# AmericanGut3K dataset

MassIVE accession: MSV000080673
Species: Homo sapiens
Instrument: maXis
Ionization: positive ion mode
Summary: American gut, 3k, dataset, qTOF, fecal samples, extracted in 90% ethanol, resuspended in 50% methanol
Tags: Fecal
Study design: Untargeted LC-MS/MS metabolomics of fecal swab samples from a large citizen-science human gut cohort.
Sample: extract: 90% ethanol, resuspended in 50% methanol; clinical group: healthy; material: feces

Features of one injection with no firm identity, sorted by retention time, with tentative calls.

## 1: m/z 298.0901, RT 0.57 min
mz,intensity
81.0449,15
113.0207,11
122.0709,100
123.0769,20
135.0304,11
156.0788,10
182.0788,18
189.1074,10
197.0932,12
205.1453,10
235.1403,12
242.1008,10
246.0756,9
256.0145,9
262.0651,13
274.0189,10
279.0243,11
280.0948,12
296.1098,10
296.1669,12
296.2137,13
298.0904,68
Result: Best ion formula, uncertain: C11H17NNaO7+. This ion alone may not settle the call.

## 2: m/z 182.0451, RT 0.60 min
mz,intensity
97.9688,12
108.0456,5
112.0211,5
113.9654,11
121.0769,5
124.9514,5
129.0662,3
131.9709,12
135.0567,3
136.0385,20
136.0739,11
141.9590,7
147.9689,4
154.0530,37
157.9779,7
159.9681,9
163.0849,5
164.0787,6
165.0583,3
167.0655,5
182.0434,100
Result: Best ion formula, uncertain: C8H8NO4+. This scan alone may not settle the call.

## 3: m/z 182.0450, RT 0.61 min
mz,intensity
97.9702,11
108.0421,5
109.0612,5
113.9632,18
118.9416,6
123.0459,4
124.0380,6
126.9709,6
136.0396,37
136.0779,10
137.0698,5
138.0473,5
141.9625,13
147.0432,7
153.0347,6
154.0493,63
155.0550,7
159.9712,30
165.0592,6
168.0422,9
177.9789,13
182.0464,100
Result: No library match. No formula scored well. Neutral losses: CO to 154.0493, CH2O2 to 136.0396.

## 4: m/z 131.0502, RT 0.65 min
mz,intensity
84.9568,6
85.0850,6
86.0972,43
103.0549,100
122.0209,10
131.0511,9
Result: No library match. No formula scored well. Neutral losses: CO to 103.0549. Low-mass fragments fit 103.0549 C8H7+.

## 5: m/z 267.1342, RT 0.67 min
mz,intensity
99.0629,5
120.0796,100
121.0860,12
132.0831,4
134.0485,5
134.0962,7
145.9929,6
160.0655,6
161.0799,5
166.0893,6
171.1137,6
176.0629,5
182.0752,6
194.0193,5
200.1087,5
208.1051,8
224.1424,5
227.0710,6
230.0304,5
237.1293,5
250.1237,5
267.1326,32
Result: Likely formula C13H18N2O4 ([M+H]+, ion C13H19N2O4+). (p = 0.84).
Fragment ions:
120.0796 C8H10N+
121.0860 C5H13O3+
134.0962 C9H12N+
161.0799 C7H13O4+
267.1326 precursor

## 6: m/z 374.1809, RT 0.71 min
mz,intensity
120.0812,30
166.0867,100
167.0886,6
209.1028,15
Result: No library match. No formula scored well. Low-mass fragments fit 166.0867 C9H12NO2+, 120.0812 C8H10N+. Possible markers: 120.0812 (phenylalanine immonium).

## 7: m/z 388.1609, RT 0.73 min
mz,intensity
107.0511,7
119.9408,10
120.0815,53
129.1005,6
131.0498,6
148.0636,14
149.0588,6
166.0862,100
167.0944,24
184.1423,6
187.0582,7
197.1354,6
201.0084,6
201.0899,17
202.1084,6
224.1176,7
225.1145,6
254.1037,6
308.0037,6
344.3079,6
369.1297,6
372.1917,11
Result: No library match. No formula scored well. Low-mass fragments fit 120.0815 C8H10N+. Possible markers: 120.0815 (phenylalanine immonium).

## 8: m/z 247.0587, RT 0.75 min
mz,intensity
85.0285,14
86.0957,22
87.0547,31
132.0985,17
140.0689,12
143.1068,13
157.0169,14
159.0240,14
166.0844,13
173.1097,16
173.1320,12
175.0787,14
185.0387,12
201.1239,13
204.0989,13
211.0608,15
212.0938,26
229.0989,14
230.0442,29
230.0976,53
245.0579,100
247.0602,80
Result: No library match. No formula scored well. Low-mass fragments fit 87.0547 C3H7N2O+, 86.0957 C5H12N+, 85.0285 C4H5O2+. Possible markers: 86.0957 (leucine or isoleucine immonium).

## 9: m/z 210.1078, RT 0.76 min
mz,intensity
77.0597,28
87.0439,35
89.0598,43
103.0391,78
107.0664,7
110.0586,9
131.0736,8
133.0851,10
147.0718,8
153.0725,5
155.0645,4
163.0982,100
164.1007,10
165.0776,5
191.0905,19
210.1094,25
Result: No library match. No formula scored well. Low-mass fragments fit 103.0391 C4H7O3+, 77.0597 C3H9O2+.

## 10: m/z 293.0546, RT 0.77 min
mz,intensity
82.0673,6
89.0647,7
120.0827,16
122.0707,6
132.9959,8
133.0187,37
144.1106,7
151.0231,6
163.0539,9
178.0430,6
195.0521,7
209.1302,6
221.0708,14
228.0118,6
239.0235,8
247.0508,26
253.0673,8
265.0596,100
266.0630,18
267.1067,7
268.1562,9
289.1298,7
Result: Best ion formula, uncertain: C16H9N2O4+. (p = 0.58).
Fragment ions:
163.0539 C13H7+
221.0708 C14H9N2O+ loss of C2O3
265.0596 C15H9N2O3+ loss of CO

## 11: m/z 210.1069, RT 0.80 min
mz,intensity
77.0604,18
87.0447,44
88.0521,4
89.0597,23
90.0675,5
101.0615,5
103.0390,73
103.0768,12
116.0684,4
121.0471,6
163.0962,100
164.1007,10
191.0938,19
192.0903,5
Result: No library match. No formula scored well. Low-mass fragments fit 103.0390 C4H7O3+.

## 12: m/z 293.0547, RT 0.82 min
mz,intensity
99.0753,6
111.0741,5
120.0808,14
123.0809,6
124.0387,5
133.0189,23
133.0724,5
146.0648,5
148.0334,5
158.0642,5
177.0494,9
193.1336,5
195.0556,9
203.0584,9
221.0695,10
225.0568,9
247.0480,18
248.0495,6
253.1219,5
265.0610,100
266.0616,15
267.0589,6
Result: Best ion formula, uncertain: C16H9N2O4+. This scan alone may not settle the call. (p = 0.77).
Fragment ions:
195.0556 C12H7N2O+ loss of C4H2O3
221.0695 C14H9N2O+ loss of C2O3
265.0610 C15H9N2O3+ loss of CO

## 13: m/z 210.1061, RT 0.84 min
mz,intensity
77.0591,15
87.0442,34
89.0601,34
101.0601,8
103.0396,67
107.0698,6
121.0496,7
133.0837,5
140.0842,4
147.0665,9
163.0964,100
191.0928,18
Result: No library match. No formula scored well. Low-mass fragments fit 107.0698 C4H11O3+, 77.0591 C3H9O2+.

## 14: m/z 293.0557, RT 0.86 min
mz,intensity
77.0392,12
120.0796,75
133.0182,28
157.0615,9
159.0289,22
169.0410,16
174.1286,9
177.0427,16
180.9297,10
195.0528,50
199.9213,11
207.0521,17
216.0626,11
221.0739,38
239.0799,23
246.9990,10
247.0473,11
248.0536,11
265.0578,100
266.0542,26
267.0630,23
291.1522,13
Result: Best ion formula, uncertain: C16H9N2O4+. This scan alone may not settle the call. Much of the strong signal is not assigned to this ion.

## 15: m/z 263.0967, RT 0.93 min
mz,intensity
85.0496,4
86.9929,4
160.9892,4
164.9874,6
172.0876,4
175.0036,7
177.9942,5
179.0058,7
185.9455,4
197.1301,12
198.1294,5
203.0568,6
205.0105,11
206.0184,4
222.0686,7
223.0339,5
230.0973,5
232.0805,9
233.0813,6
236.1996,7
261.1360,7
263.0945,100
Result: Best ion formula, uncertain: C12H15N4OS+.

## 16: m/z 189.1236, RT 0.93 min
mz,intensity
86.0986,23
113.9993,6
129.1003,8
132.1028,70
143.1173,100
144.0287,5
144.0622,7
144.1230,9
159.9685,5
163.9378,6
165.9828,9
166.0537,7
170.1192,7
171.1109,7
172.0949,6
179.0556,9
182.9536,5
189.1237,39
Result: Likely formula C8H16N2O3 ([M+H]+, ion C8H17N2O3+). This scan alone may not settle the call. (p = 0.92).
Structure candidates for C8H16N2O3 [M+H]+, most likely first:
Gly-Leu, CC(C)CC(NC(=O)CN)C(=O)O, p=30%
Gly-Ile, CCC(C)C(NC(=O)CN)C(=O)O, p=10%
other, p=60%
Fragment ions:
143.1173 C7H15N2O+ loss of CH2O2
189.1237 precursor

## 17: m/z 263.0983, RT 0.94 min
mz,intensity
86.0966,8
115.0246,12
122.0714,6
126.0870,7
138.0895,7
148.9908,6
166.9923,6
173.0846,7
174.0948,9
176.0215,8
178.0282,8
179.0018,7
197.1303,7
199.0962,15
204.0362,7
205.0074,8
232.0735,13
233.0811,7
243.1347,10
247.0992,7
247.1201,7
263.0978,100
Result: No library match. No formula scored well.

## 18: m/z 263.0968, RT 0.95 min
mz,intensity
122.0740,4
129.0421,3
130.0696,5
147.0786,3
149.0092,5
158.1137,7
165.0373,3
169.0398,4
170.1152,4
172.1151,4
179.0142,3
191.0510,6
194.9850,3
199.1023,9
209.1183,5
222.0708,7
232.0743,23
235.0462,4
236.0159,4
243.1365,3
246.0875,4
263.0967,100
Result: Best ion formula, uncertain: C12H15N4OS+.

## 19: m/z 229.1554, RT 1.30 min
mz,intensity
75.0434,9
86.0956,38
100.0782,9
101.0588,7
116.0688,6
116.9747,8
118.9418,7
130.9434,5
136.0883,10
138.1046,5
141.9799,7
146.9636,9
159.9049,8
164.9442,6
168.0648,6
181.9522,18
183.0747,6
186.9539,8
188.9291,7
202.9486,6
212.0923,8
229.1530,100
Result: The ion is C11H21N2O3+. This scan alone may not settle the call.

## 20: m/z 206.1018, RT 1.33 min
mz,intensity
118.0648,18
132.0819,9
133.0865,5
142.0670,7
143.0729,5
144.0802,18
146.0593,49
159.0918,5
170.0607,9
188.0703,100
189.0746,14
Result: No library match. No formula scored well.

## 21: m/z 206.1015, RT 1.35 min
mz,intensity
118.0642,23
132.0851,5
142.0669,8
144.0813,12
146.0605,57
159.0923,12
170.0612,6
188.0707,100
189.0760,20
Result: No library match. No formula scored well. Low-mass fragments fit 144.0813 C10H10N+.

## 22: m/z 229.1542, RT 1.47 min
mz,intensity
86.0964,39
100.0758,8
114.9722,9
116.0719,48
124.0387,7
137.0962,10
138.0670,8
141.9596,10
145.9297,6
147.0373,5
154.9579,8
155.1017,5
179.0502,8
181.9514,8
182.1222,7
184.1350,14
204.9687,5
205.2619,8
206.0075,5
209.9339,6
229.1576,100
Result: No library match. No formula scored well. Low-mass fragments fit 137.0962 C9H13O+, 100.0758 C5H10NO+, 86.0964 C5H12N+. Possible markers: 86.0964 (leucine or isoleucine immonium).
